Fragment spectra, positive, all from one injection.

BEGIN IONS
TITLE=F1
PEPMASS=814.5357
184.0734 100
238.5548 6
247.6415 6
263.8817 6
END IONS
Composition C45H78NNaO8P+; not identified further. This ion alone may not settle the call. Confidence 0.98. The spectrum may be mixed. It comes off at 10.0 min. CE 30.

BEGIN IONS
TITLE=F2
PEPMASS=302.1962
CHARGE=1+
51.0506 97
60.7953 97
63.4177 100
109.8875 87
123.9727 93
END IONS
Ion formula probably C15H28NO5+. This scan alone may not settle the call. Some main peaks are unassigned, so the spectrum may be mixed. It comes off at 10.0 min. CE 30.

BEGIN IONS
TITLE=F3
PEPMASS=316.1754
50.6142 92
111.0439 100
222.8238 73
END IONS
Ion formula probably C15H26NO6+. This scan alone may not settle the call. Some main peaks are unassigned, so the spectrum may be mixed. The spectrum may be mixed. It comes off at 10.0 min. CE 30.

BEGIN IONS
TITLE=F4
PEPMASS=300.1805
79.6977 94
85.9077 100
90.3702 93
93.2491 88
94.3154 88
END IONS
Ion formula probably C15H26NO5+. This scan alone may not settle the call. Some main peaks are unassigned, so the spectrum may be mixed. It comes off at 10.0 min. CE 30.

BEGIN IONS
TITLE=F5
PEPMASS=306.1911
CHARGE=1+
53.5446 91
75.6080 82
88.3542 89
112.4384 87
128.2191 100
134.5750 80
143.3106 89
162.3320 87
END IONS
Composition C14H28NO6+; not identified further. This ion alone may not settle the call. Some main peaks are unassigned, so the spectrum may be mixed. It comes off at 10.0 min. CE 30.

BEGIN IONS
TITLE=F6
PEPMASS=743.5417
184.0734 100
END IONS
Composition C41H77NO8P+; not identified further. The selected precursor is its M+1 isotope peak. Confidence 0.97. It comes off at 10.0 min. CE 30.

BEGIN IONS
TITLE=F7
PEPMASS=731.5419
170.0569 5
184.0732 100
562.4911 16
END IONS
Ion formula probably C40H77NO8P+. It comes off at 10.0 min. CE 30.

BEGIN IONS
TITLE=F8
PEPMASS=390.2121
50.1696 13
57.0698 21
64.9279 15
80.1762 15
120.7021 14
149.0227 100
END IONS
Ion formula probably C18H32NO8+. This scan alone may not settle the call. Confidence 0.71. The spectrum may be mixed. It comes off at 10.0 min. CE 30.
Assigned peaks: 57.0698 = C4H9+; 149.0227 = C8H5O3+

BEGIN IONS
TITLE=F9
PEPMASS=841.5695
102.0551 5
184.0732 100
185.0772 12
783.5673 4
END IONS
Ion formula probably C45H82N2O10P+. The spectrum may be mixed. It comes off at 10.0 min. CE 30.
Assigned peaks: 102.0551 = C4H8NO2+; 184.0732 = C5H15NO4P+

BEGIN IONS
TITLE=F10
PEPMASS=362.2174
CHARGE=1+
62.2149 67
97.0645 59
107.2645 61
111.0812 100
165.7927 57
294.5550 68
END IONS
Ion formula probably C17H32NO7+. This scan alone may not settle the call. Some main peaks are unassigned, so the spectrum may be mixed. It comes off at 10.1 min. CE 30.

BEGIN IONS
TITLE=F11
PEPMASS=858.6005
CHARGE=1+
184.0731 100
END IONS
Ion C50H85NO8P+, likely [M+H]+ of C50H84NO8P; structure open. Likely class: Glycerophospholipids. Confidence 0.88. It comes off at 10.1 min. CE 30.
Assigned peaks: 184.0731 = C5H15NO4P+

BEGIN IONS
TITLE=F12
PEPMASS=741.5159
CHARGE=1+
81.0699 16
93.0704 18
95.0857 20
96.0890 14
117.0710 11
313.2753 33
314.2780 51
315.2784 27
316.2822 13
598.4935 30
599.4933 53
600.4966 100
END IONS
Precursor loses C2H8NO4P to 600.4966. Low-mass fragments fit 95.0857 C7H11+, 81.0699 C6H9+. It comes off at 10.1 min. CE 30.

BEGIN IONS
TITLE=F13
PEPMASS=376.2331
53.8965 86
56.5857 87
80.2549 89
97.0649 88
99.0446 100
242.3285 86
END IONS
Ion formula probably C18H34NO7+. This scan alone may not settle the call. Some main peaks are unassigned, so the spectrum may be mixed. It comes off at 10.1 min. CE 30.

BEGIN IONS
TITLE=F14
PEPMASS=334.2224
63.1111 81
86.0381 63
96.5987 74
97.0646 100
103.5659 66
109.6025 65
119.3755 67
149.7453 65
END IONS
Composition C16H32NO6+; not identified further. This scan alone may not settle the call. Some main peaks are unassigned, so the spectrum may be mixed. The spectrum may be mixed. It comes off at 10.1 min. CE 30.

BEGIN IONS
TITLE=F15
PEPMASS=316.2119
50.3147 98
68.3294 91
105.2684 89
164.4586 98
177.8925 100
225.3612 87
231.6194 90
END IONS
Ion formula probably C16H30NO5+. This scan alone may not settle the call. Some main peaks are unassigned, so the spectrum may be mixed. The spectrum may be mixed. It comes off at 10.1 min. CE 30.

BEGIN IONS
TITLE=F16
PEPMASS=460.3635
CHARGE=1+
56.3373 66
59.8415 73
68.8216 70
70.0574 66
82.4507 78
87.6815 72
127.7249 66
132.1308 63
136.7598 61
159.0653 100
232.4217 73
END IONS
Composition C25H50NO6+; not identified further. This scan alone may not settle the call. Some main peaks are unassigned, so the spectrum may be mixed. The spectrum may be mixed. It comes off at 10.1 min. CE 30.

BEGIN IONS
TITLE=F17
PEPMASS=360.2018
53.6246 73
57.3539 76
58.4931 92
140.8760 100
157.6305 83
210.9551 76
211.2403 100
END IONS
Ion formula probably C17H30NO7+. This ion alone may not settle the call. Some main peaks are unassigned, so the spectrum may be mixed. The spectrum may be mixed. It comes off at 10.1 min. CE 30.

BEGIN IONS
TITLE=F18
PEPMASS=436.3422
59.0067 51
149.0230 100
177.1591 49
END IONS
Ion formula probably C26H46NO4+. Some main peaks are unassigned, so the spectrum may be mixed. The spectrum may be mixed. It comes off at 10.1 min. CE 30.

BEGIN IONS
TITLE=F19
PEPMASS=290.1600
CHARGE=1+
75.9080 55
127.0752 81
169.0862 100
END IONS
Composition C13H24NO6+; not identified further. This scan alone may not settle the call. Confidence 0.93. It comes off at 10.1 min. CE 30.
Assigned peaks: 127.0752 = C7H11O2+; 169.0862 = C9H13O3+

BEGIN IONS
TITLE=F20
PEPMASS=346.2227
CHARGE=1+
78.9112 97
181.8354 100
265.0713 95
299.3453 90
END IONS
Ion formula probably C17H32NO6+. This scan alone may not settle the call. Some main peaks are unassigned, so the spectrum may be mixed. It comes off at 10.1 min. CE 30.

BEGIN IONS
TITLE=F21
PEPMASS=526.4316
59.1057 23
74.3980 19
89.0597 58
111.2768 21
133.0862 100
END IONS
Ion C27H60NO8+, likely [M+NH4]+ of C27H56O8; structure open. This scan alone may not settle the call. Confidence 0.86. It comes off at 10.1 min. CE 30.
Structure candidates for C27H56O8 [M+NH4]+, most likely first: CCCCCCCCCCCCCOCCOCCOCCOCCOCCOCCOCCO (22%); CC(C)CCCCCCCCCCOCCOCCOCCOCCOCCOCCOCCO (6%); CCCCCCCCCCCC(C)OCCOCCOCCOCCOCCOCCOCCO (in silico) (3%); other (69%)

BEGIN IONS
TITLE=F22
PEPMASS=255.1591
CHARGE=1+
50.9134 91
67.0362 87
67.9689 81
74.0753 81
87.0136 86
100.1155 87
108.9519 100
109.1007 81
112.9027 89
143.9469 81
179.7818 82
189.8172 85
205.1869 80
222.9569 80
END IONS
Ion formula probably C14H23O4+. This scan alone may not settle the call. Some main peaks are unassigned, so the spectrum may be mixed. The spectrum may be mixed. It comes off at 10.1 min. CE 30.

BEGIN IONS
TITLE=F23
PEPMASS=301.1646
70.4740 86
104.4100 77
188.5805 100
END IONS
Ion formula probably C15H25O6+. This ion alone may not settle the call. Some main peaks are unassigned, so the spectrum may be mixed. It comes off at 10.1 min. CE 30.

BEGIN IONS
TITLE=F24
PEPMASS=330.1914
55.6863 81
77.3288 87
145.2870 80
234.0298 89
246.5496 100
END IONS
Ion formula probably C16H28NO6+. This scan alone may not settle the call. Some main peaks are unassigned, so the spectrum may be mixed. It comes off at 10.1 min. CE 30.

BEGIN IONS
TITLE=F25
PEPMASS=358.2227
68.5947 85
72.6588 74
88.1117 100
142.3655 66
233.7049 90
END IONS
Ion formula probably C18H32NO6+. This ion alone may not settle the call. Some main peaks are unassigned, so the spectrum may be mixed. It comes off at 10.1 min. CE 30.

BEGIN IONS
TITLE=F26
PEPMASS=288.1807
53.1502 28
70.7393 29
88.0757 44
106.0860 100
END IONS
Composition C14H26NO5+; not identified further. Confidence 0.98. It comes off at 10.1 min. CE 30.
Assigned peaks: 88.0757 = C4H10NO+; 106.0860 = C4H12NO2+

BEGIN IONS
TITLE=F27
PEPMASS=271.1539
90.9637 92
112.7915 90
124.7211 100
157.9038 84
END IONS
Composition C14H23O5+; not identified further. This ion alone may not settle the call. Some main peaks are unassigned, so the spectrum may be mixed. It comes off at 10.1 min. CE 30.

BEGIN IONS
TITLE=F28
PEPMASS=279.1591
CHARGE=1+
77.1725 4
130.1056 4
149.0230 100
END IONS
Ion C16H23O4+, likely [M+H]+ of C16H22O4; structure open. This scan alone may not settle the call. Confidence 0.78. It comes off at 10.1 min. CE 30.
Assigned peaks: 149.0230 = C8H5O3+
Structure candidates for C16H22O4 [M+H]+, most likely first: Dibutyl phthalate, CCCCOC(=O)c1ccccc1C(=O)OCCCC (29%); Diisobutyl phthalate, CC(C)COC(=O)c1ccccc1C(=O)OCC(C)C (14%); Octyl hydrogen phthalate, CCCCCCCCOC(=O)c1ccccc1C(=O)O (3%); other (54%)

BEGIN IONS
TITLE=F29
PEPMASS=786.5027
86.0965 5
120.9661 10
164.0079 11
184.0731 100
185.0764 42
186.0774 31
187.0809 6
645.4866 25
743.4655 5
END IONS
Composition C43H74NNaO8P+; not identified further. This scan alone may not settle the call. Confidence 0.95. The spectrum may be mixed. It comes off at 10.1 min. CE 30.
Assigned peaks: 86.0965 = C5H12N+; 164.0079 = C2H8NNaO4P+; 645.4866 = C39H68NO4P+•

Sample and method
Organism: Caenorhabditis elegans
Instrument: Thermo Orbitrap ID-X Tribrid
Genotype: wild type
Method: positive mode lipidomics, C18
Medium: NGM plates with OP50, 51 mM NaCl
Time: day 1 adult
Material: whole worms (day 1 adults)
Sample metadata: chromatography: Reversed phase; Thermo Accucore Vanquish C18+ UHPLC (100 x 2.1mm, 1.5um)
Title: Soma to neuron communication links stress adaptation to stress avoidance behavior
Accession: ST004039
